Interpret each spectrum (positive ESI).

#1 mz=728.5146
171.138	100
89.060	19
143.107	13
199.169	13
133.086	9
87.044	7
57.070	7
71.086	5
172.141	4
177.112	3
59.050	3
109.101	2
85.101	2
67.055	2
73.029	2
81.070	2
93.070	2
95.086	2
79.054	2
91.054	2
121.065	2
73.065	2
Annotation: [M+NH4]+ of C36H70O13; a weak lead is CCCCCCCC(=O)OCCOCCOCCOCCOCCOCCOCCOCCOCCOCCOC(=O)C(CC)CCCC or something close to it. (p = 0.52). tR 7.5 min.
Peaks:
  57.070 = C4H9+
  71.086 = C5H11+
  87.044 = C4H7O2+
  89.060 = C4H9O2+
  143.107 = C8H15O2+
  171.138 = C10H19O2+
  199.169 = C12H23O2+
Possible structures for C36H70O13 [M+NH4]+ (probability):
  CCCCCCCCCC(=O)OCCOCCOCCOCCOCCOCCOCCOCCOCCOCCOC(=O)CCCCC, p=0.16
  CCCCC(CC)C(=O)OCCOCCOCCOCCOCCOCCOCCOCCOCCOCCOC(=O)C(CC)CCCC, p=0.11
  CCCCCCCC(=O)OCCOCCOCCOCCOCCOCCOCCOCCOCCOCCOC(=O)C(CC)CCCC, p=0.06
  CCCCCCCC(=O)OCCOCCOCCOCCOCCOCCOCCOCCOCCOCCOC(=O)CCCCCCC, p=0.03
  none of these, p=0.64

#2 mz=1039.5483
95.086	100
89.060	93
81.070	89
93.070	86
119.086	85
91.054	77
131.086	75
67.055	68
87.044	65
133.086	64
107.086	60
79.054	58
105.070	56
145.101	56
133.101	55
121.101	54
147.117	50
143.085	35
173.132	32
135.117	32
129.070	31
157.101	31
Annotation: By mass alone: 173.132 C13H17+, 157.101 C12H13+, 147.117 C11H15+, 145.101 C11H13+, 143.085 C11H11+, 135.117 C10H15+, 131.086 C10H11+, 129.070 C10H9+, 121.101 C9H13+, 119.086 C9H11+, 107.086 C8H11+, 105.070 C8H9+, 95.086 C7H11+, 93.070 C7H9+, 91.054 C7H7+, 89.060 C4H9O2+, 87.044 C4H7O2+, 81.070 C6H9+, 79.054 C6H7+, 67.055 C5H7+. Often a marker: 91.054 (benzyl or tropylium), 89.060 (polyethylene glycol unit); isomers are possible. tR 7.5 min.

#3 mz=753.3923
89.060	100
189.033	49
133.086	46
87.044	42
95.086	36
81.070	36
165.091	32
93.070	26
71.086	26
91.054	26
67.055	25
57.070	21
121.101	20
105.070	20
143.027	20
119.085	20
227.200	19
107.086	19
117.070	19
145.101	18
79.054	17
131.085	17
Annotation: By mass alone: 145.101 C11H13+, 131.085 C10H11+, 121.101 C9H13+, 119.085 C9H11+, 117.070 C9H9+, 107.086 C8H11+, 105.070 C8H9+, 95.086 C7H11+, 93.070 C7H9+, 91.054 C7H7+, 89.060 C4H9O2+, 87.044 C4H7O2+, 81.070 C6H9+, 79.054 C6H7+, 71.086 C5H11+, 67.055 C5H7+, 57.070 C4H9+. Often a marker: 91.054 (benzyl or tropylium), 89.060 (polyethylene glycol unit); isomers are possible. tR 7.6 min.

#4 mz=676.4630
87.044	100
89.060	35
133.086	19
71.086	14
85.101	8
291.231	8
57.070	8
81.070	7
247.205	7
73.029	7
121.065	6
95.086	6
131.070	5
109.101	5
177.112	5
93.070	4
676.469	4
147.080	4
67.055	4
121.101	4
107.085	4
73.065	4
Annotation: Tentatively CCCCCCCCCc1ccc(OCCOCCOCCOCCOCCOCCOCCOCCOCCOC(C)=O)cc1 (C35H62O11, [M+NH4]+). (p = 0.61). tR 7.3 min.
Peaks:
  57.070 = C4H9+
  71.086 = C5H11+
  73.029 = C3H5O2+
  81.070 = C6H9+
  85.101 = C6H13+
  87.044 = C4H7O2+
  89.060 = C4H9O2+
  93.070 = C7H9+
  95.086 = C7H11+
  109.101 = C8H13+
  121.065 = C8H9O+
  131.070 = C6H11O3+
  177.112 = C8H17O4+
  247.205 = C17H27O+
  291.231 = C19H31O2+
  676.469 = precursor
Possible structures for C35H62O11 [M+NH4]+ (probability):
  CCCCCCCCCc1ccc(OCCOCCOCCOCCOCCOCCOCCOCCOCCOC(C)=O)cc1, p=0.61
  none of these, p=0.39

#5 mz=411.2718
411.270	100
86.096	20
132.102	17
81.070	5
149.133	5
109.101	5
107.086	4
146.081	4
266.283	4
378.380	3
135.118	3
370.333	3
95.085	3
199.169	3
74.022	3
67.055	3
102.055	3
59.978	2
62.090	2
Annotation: By mass alone: 149.133 C11H17+, 146.081 C6H12NO3+, 109.101 C8H13+, 107.086 C8H11+, 102.055 C4H8NO2+, 95.085 C7H11+, 86.096 C5H12N+, 81.070 C6H9+, 67.055 C5H7+. Often a marker: 86.096 (leucine or isoleucine immonium); isomers are possible. tR 8.0 min.

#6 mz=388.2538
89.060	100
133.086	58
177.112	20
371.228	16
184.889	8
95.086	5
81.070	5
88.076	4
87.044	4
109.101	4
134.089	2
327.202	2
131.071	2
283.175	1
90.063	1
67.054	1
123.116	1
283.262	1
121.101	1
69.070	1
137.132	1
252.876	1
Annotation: Likely Octaethylene glycol, OCCOCCOCCOCCOCCOCCOCCOCCO (C16H34O9, [M+NH4]+). (p = 0.90). tR 7.5 min.
Peaks:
  81.070 = C6H9+
  89.060 = C4H9O2+
  95.086 = C7H11+
  177.112 = C8H17O4+
  371.228 = C16H35O9+ (loss of NH3)
Possible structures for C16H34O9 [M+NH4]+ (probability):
  Octaethylene glycol, OCCOCCOCCOCCOCCOCCOCCOCCO, p=0.90
  none of these, p=0.10

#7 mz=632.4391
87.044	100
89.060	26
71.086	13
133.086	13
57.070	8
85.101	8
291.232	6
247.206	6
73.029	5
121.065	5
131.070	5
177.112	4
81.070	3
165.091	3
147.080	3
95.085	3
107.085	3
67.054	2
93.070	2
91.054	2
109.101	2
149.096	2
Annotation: Tentatively CCCCCCCCCc1ccc(OCCOCCOCCOCCOCCOCCOCCOCCOC(C)=O)cc1 (C33H58O10, [M+NH4]+). (p = 0.68). tR 7.3 min.
Peaks:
  57.070 = C4H9+
  71.086 = C5H11+
  73.029 = C3H5O2+
  85.101 = C6H13+
  87.044 = C4H7O2+
  89.060 = C4H9O2+
  121.065 = C8H9O+
  131.070 = C6H11O3+
  177.112 = C8H17O4+
  247.206 = C17H27O+
  291.232 = C19H31O2+
Possible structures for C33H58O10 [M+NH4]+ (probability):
  CCCCCCCCCc1ccc(OCCOCCOCCOCCOCCOCCOCCOCCOC(C)=O)cc1, p=0.68
  CCCCCCCCCc1ccc(OCCOCCOCCOCCOCCOCCOCCOCCC(=O)OC)cc1, p=0.04
  none of these, p=0.28

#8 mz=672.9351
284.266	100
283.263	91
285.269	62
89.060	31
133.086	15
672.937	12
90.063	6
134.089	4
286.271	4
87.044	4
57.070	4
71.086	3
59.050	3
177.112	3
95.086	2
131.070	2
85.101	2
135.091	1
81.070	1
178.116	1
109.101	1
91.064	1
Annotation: By mass alone: 89.060 C4H9O2+. Often a marker: 89.060 (polyethylene glycol unit); isomers are possible. tR 7.9 min.

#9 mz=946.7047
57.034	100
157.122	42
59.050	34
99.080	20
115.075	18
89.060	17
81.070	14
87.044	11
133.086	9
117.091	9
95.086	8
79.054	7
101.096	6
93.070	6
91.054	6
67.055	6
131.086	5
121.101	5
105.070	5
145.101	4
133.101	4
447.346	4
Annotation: By mass alone: 157.122 C9H17O2+, 131.086 C10H11+, 117.091 C6H13O2+, 115.075 C6H11O2+, 101.096 C6H13O+, 99.080 C6H11O+, 95.086 C7H11+, 93.070 C7H9+, 91.054 C7H7+, 89.060 C4H9O2+, 87.044 C4H7O2+, 81.070 C6H9+, 79.054 C6H7+, 67.055 C5H7+, 59.050 C3H7O+, 57.034 C3H5O+. Often a marker: 89.060 (polyethylene glycol unit); isomers are possible. tR 7.8 min.

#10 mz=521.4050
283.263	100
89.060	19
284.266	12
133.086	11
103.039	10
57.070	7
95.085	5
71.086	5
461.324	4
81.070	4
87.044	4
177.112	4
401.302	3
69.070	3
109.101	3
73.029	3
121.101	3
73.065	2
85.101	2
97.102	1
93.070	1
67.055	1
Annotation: [M+H]+ of C28H56O8; a weak lead is CCCCCCCCCCCCCCCC(=O)OCCOCCOCCOCCOCCOCCO or something close to it. (p = 0.53). tR 8.0 min.
Peaks:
  57.070 = C4H9+
  71.086 = C5H11+
  81.070 = C6H9+
  95.085 = C7H11+
  103.039 = C4H7O3+
  283.263 = C18H35O2+
Possible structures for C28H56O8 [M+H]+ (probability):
  CCCCCCCCCCCCCCCC(=O)OCCOCCOCCOCCOCCOCCO, p=0.53
  none of these, p=0.47

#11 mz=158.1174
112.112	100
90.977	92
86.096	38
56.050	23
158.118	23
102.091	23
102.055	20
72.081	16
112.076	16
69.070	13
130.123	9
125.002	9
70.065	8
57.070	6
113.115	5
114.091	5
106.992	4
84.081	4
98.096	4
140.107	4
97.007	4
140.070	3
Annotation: Likely formula C8H15NO2 ([M+H]+, ion C8H16NO2+). (p = 0.89). tR 8.2 min.
Peaks:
  56.050 = C3H6N+
  57.070 = C4H9+
  69.070 = C5H9+ (loss of C3H7NO2)
  70.065 = C4H8N+ (loss of C4H8O2)
  72.081 = C4H10N+ (loss of C4H6O2)
  84.081 = C5H10N+ (loss of C3H6O2)
  86.096 = C5H12N+ (loss of C3H4O2)
  98.096 = C6H12N+ (loss of C2H4O2)
  102.055 = C4H8NO2+ (loss of C4H8)
  102.091 = C5H12NO+ (loss of C3H4O)
  112.076 = C6H10NO+ (loss of C2H6O)
  112.112 = C7H14N+ (loss of CH2O2)
  114.091 = C6H12NO+ (loss of C2H4O)
  130.123 = C7H16NO+ (loss of CO)
  140.107 = C8H14NO+ (loss of H2O)
  158.118 = precursor
Possible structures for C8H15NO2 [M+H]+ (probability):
  2-(ethenylamino)-4-methylpentanoic acid, C=CNC(CC(C)C)C(=O)O, p=0.07
  2-methyl-4-(2-methylpropyl)-1,3-oxazolidin-5-one, CC(C)CC1NC(C)OC1=O, p=0.07
  none of these, p=0.86

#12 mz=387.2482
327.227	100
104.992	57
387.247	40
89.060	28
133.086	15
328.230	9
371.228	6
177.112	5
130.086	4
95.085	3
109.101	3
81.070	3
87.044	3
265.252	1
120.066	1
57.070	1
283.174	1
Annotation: Mass differences fit C2H4O2 to 327.227. By mass alone: 89.060 C4H9O2+. Often a marker: 89.060 (polyethylene glycol unit); isomers are possible. tR 7.7 min.

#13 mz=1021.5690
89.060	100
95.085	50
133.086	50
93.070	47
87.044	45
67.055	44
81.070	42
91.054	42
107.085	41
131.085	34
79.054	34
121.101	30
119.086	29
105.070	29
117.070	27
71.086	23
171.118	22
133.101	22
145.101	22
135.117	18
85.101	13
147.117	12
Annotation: By mass alone: 171.118 C13H15+, 147.117 C11H15+, 145.101 C11H13+, 135.117 C10H15+, 131.085 C10H11+, 121.101 C9H13+, 119.086 C9H11+, 117.070 C9H9+, 107.085 C8H11+, 105.070 C8H9+, 95.085 C7H11+, 93.070 C7H9+, 91.054 C7H7+, 89.060 C4H9O2+, 87.044 C4H7O2+, 85.101 C6H13+, 81.070 C6H9+, 79.054 C6H7+, 71.086 C5H11+, 67.055 C5H7+. Often a marker: 91.054 (benzyl or tropylium), 89.060 (polyethylene glycol unit); isomers are possible. tR 8.2 min.

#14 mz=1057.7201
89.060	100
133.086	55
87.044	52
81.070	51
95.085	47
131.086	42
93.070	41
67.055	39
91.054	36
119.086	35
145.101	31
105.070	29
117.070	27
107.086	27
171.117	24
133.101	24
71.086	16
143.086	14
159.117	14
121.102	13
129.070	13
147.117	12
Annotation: [M+Na]+ of C52H106O19; a weak lead is CCCCCCCCCCCCCCCCOCCOCCOCCOCCOCCOCCOCCOCCOCCOCCOCCOCCOCCOCCOCCOCCOCCOCCO or something close to it. Another ion of the same compound would help confirm this. (p = 0.59). tR 8.1 min.
Peaks:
  67.055 = C5H7+
  71.086 = C5H11+
  81.070 = C6H9+
  87.044 = C4H7O2+
  89.060 = C4H9O2+
  91.054 = C7H7+
  93.070 = C7H9+
  95.085 = C7H11+
  105.070 = C8H9+
  107.086 = C8H11+
  117.070 = C9H9+
  119.086 = C9H11+
  121.102 = C9H13+
  129.070 = C10H9+
  131.086 = C10H11+
  143.086 = C11H11+
  145.101 = C11H13+
  147.117 = C11H15+
  159.117 = C12H15+
  171.117 = C13H15+

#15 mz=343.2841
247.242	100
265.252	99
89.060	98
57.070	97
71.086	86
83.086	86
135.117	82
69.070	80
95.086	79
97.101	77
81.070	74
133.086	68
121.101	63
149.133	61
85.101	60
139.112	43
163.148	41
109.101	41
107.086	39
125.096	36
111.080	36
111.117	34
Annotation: [M+H]+ of C20H38O4; a weak lead is 9-acetyloxyoctadecanoic acid, CCCCCCCCCC(CCCCCCCC(=O)O)OC(C)=O or something close to it. (p = 0.52). tR 7.7 min.
Peaks:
  57.070 = C4H9+
  69.070 = C5H9+
  71.086 = C5H11+
  81.070 = C6H9+
  83.086 = C6H11+
  85.101 = C6H13+
  95.086 = C7H11+
  97.101 = C7H13+
  107.086 = C8H11+
  109.101 = C8H13+
  111.080 = C7H11O+
  111.117 = C8H15+
  121.101 = C9H13+
  125.096 = C8H13O+
  135.117 = C10H15+
  139.112 = C9H15O+
  149.133 = C11H17+
  163.148 = C12H19+
  247.242 = C18H31+ (loss of C2H8O4)
  265.252 = C18H33O+ (loss of C2H6O3)
Possible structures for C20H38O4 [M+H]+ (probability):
  9-acetyloxyoctadecanoic acid, CCCCCCCCCC(CCCCCCCC(=O)O)OC(C)=O, p=0.09
  12-acetyloxyoctadecanoic acid, CCCCCCC(CCCCCCCCCCC(=O)O)OC(C)=O, p=0.07
  8-acetyloxyoctadecanoic acid, CCCCCCCCCCC(CCCCCCC(=O)O)OC(C)=O, p=0.05
  10-acetyloxyoctadecanoic acid, CCCCCCCCC(CCCCCCCCC(=O)O)OC(C)=O, p=0.03
  none of these, p=0.76

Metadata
Organism: Homo sapiens
Instrument: Q Exactive
Study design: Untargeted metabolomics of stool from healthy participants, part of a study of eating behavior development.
Clinical group: healthy
Method: C18 RP-UHPLC, Q Exactive, positive mode
Material: stool
Extract: ethanol-water (9:1)
Project: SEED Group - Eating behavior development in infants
Tags: Metabolomics
